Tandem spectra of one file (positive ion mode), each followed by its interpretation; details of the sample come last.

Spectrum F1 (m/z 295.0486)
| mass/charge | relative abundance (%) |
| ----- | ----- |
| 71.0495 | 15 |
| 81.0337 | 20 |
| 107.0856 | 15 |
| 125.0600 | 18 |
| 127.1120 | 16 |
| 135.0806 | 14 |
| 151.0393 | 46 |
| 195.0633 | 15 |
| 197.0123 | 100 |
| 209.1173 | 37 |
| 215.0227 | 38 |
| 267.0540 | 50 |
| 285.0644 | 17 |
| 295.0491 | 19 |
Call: Likely metal adduct ion. A better scan would help confirm this. tR 3.5 min.

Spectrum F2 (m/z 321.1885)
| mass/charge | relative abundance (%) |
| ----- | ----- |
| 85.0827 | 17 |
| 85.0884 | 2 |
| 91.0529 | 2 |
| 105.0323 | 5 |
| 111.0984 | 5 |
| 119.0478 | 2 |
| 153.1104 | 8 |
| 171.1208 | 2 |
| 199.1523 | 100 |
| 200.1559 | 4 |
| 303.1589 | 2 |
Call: Formula candidates: C19H29O2S+ (39% of fragment height). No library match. tR 3.5 min.

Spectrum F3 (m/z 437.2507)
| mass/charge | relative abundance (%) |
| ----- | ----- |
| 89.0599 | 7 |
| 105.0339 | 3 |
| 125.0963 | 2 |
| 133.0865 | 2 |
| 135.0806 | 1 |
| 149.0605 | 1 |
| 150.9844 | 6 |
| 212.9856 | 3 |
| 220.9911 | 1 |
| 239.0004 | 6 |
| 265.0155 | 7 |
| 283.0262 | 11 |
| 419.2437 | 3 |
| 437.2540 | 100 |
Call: Low-mass fragments fit 135.0806 C9H11O+, 133.0865 C6H13O3+, 125.0963 C8H13O+, 89.0599 C4H9O2+. Possible markers: 133.0865 (polyethylene glycol unit), 89.0599 (polyethylene glycol unit). Formula: undetermined. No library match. tR 3.5 min.

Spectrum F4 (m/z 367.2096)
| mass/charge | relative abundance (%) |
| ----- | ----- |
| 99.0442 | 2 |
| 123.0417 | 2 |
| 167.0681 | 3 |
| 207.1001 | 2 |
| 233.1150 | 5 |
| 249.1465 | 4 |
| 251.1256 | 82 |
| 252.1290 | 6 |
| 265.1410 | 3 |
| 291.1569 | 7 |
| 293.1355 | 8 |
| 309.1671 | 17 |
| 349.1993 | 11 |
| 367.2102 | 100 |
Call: Ion C18H32NaO6+, likely [M+Na]+ of C18H32O6; structure open. tR 3.5 min.
Peak formulas, by exact mass: 167.0681: C7H12NaO3+; 233.1150: C12H18NaO3+; 249.1465: C13H22NaO3+; 251.1256: C12H20NaO4+; 291.1569: C15H24NaO4+ (loss of C3H8O2); 293.1355: C14H22NaO5+ (loss of C4H10O); 309.1671: C15H26NaO5+ (loss of C3H6O); 349.1993: C18H30NaO5+ (loss of H2O); 367.2102: precursor

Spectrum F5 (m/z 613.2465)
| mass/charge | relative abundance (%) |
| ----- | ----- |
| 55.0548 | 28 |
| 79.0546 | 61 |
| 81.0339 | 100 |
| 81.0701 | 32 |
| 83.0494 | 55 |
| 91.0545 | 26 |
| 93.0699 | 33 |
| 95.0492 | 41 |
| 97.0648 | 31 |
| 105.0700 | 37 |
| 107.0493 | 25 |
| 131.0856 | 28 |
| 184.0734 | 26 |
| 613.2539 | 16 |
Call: Low-mass fragments fit 131.0856 C10H11+, 107.0493 C7H7O+, 105.0700 C8H9+, 97.0648 C6H9O+, 95.0492 C6H7O+, 93.0699 C7H9+, 91.0545 C7H7+, 83.0494 C5H7O+, 81.0701 C6H9+, 81.0339 C5H5O+, 79.0546 C6H7+, 55.0548 C4H7+. Possible markers: 91.0545 (benzyl or tropylium). Formula candidates: C29H41O14+ (97% of fragment height). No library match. tR 3.5 min.

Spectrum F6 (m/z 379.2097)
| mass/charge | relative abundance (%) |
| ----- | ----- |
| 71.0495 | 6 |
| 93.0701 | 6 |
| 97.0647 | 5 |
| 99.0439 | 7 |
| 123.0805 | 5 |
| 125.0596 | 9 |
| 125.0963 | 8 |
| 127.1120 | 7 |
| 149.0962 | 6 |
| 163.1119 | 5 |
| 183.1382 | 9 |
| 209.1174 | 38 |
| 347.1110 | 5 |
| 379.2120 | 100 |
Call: Formula candidates: C21H31O6+ (96% of fragment height). Assuming C21H31O6+: fragments: 209.1174 C12H17O3+, 183.1382 C11H19O2+, 163.1119 C11H15O+, 149.0962 C10H13O+, 127.1120 C8H15O+, 125.0963 C8H13O+, 125.0596 C7H9O2+, 123.0805 C8H11O+, 99.0439 C5H7O2+, 97.0647 C6H9O+, 93.0701 C7H9+, 71.0495 C4H7O+. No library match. tR 3.6 min.

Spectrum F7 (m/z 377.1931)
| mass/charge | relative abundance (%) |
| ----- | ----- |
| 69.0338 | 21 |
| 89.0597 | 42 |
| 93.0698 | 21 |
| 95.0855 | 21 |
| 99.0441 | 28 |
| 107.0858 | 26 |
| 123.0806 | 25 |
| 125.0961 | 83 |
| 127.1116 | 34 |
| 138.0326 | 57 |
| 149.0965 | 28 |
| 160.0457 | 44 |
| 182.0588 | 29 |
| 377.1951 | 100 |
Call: Likely CC(=O)OC1C(O)C(C)(O)C(C=CC(=O)O)C2(C)CCCC(C)(C)C12 or a close isomer (C19H30O6, [M+Na]+). tR 3.6 min.
Peak formulas, by exact mass: 69.0338: C4H5O+; 89.0597: C4H9O2+; 93.0698: C7H9+; 95.0855: C7H11+; 99.0441: C5H7O2+; 107.0858: C8H11+; 123.0806: C8H11O+; 125.0961: C8H13O+; 127.1116: C8H15O+; 149.0965: C10H13O+; 377.1951: precursor
Candidates for C19H30O6 [M+Na]+, with the chance of each: CC(=O)OC1C(O)C(C)(O)C(C=CC(=O)O)C2(C)CCCC(C)(C)C12 (0.20); something else (0.80)

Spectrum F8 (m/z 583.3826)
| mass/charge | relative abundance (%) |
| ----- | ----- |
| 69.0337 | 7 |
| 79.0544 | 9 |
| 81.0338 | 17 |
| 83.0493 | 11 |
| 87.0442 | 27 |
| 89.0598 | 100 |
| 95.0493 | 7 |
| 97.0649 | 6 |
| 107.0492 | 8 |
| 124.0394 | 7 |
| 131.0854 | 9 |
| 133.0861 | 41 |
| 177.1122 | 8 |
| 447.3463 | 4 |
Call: Ion formula probably C32H55O9+. tR 3.6 min.
Peak formulas, by exact mass: 69.0337: C4H5O+; 79.0544: C6H7+; 81.0338: C5H5O+; 83.0493: C5H7O+; 87.0442: C4H7O2+; 95.0493: C6H7O+; 97.0649: C6H9O+; 107.0492: C7H7O+; 131.0854: C10H11+

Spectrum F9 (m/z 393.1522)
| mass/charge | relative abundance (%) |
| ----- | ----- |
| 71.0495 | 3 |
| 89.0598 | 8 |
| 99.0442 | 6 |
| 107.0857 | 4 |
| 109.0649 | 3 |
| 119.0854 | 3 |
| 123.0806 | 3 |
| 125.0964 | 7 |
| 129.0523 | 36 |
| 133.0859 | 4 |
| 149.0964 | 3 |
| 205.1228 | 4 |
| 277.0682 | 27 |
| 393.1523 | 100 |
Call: Ion C18H26NaO8+, likely [M+Na]+ of C18H26O8; structure open. tR 3.7 min.
Peak formulas, by exact mass: 71.0495: C4H7O+; 89.0598: C4H9O2+; 99.0442: C5H7O2+; 107.0857: C8H11+; 109.0649: C7H9O+; 119.0854: C9H11+; 123.0806: C8H11O+; 125.0964: C8H13O+; 129.0523: C4H10NaO3+; 133.0859: C6H13O3+; 149.0964: C10H13O+; 205.1228: C13H17O2+; 277.0682: C12H14NaO6+; 393.1523: precursor

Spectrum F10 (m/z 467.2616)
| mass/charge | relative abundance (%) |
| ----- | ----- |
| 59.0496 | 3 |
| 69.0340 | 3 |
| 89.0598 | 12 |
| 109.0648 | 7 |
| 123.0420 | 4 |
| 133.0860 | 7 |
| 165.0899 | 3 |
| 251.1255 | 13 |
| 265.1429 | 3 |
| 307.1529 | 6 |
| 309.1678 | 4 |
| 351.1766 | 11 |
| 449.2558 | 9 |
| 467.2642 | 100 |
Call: Low-mass fragments fit 133.0860 C6H13O3+, 109.0648 C7H9O+, 89.0598 C4H9O2+, 69.0340 C4H5O+, 59.0496 C3H7O+. Possible markers: 133.0860 (polyethylene glycol unit), 89.0598 (polyethylene glycol unit). Formula: undetermined. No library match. tR 3.7 min.

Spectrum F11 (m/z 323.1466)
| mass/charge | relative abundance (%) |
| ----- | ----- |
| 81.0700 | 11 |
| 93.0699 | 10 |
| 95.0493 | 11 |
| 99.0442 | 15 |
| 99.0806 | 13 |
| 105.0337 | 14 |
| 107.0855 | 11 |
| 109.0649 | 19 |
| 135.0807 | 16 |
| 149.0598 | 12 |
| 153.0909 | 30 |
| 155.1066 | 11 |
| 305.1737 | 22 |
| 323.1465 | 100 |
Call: Ion formula probably C15H24NaO6+. The call may need more than this one scan. tR 3.7 min.
Peak formulas, by exact mass: 81.0700: C6H9+; 93.0699: C7H9+; 95.0493: C6H7O+; 99.0442: C5H7O2+; 99.0806: C6H11O+; 105.0337: C7H5O+; 107.0855: C8H11+; 109.0649: C7H9O+; 135.0807: C9H11O+; 149.0598: C9H9O2+; 153.0909: C9H13O2+; 155.1066: C9H15O2+; 323.1465: precursor

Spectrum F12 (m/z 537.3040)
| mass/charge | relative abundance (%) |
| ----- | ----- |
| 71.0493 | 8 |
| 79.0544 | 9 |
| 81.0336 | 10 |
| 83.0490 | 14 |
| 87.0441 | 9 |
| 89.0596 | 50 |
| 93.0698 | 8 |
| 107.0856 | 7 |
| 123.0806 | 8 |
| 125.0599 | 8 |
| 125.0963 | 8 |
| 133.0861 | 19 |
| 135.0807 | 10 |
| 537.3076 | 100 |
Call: Low-mass fragments fit 135.0807 C9H11O+, 133.0861 C6H13O3+, 125.0963 C8H13O+, 125.0599 C7H9O2+, 123.0806 C8H11O+, 107.0856 C8H11+, 93.0698 C7H9+, 89.0596 C4H9O2+, 87.0441 C4H7O2+, 83.0490 C5H7O+, 81.0336 C5H5O+, 79.0544 C6H7+, 71.0493 C4H7O+. Possible markers: 133.0861 (polyethylene glycol unit), 89.0596 (polyethylene glycol unit). Formula candidates: C29H45O9+ (96% of fragment height). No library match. tR 3.7 min.

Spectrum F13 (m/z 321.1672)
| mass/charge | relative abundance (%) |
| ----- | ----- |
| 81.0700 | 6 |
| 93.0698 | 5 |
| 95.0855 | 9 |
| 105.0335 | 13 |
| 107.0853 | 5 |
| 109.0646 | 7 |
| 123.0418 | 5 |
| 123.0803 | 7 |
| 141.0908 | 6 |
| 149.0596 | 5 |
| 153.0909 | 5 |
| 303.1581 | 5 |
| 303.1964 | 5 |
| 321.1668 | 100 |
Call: Ion formula probably C16H26NaO5+. tR 3.7 min.
Peak formulas, by exact mass: 81.0700: C6H9+; 93.0698: C7H9+; 95.0855: C7H11+; 105.0335: C7H5O+; 107.0853: C8H11+; 109.0646: C7H9O+; 123.0418: C5H8NaO2+; 123.0803: C8H11O+; 141.0908: C8H13O2+; 149.0596: C9H9O2+; 153.0909: C9H13O2+; 303.1581: C16H24NaO4+ (loss of H2O); 321.1668: precursor

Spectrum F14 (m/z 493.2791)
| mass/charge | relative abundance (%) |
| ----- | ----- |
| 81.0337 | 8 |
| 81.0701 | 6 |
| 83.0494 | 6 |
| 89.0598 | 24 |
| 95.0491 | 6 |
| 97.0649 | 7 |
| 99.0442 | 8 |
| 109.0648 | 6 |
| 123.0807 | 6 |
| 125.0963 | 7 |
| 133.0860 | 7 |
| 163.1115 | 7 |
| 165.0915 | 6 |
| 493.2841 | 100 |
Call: Formula candidates: C27H41O8+ (100% of fragment height). Assuming C27H41O8+: assigned ions: 165.0915 C10H13O2+, 163.1115 C11H15O+, 125.0963 C8H13O+, 123.0807 C8H11O+, 109.0648 C7H9O+, 99.0442 C5H7O2+, 97.0649 C6H9O+, 95.0491 C6H7O+, 83.0494 C5H7O+, 81.0701 C6H9+, 81.0337 C5H5O+. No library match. tR 3.7 min.

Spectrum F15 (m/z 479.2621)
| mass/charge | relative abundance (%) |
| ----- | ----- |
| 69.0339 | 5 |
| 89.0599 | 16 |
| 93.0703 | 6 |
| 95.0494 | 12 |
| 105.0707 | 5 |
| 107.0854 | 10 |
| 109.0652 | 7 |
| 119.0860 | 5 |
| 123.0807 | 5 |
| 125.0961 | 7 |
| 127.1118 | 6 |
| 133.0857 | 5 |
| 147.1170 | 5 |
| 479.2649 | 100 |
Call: Low-mass fragments fit 147.1170 C11H15+, 133.0857 C6H13O3+, 127.1118 C8H15O+, 125.0961 C8H13O+, 123.0807 C8H11O+, 119.0860 C9H11+, 109.0652 C7H9O+, 107.0854 C8H11+, 95.0494 C6H7O+, 93.0703 C7H9+, 89.0599 C4H9O2+, 69.0339 C4H5O+. Possible markers: 133.0857 (polyethylene glycol unit), 89.0599 (polyethylene glycol unit). Formula: undetermined. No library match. tR 3.7 min.

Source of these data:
MS platform: Q Exactive
Study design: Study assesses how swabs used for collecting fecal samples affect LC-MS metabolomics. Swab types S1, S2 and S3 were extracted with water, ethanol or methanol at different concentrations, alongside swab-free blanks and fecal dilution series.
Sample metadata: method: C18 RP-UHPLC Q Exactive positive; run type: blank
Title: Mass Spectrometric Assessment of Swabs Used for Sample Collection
Keywords: Swab, metabolomics, GNPS, feces
Accession: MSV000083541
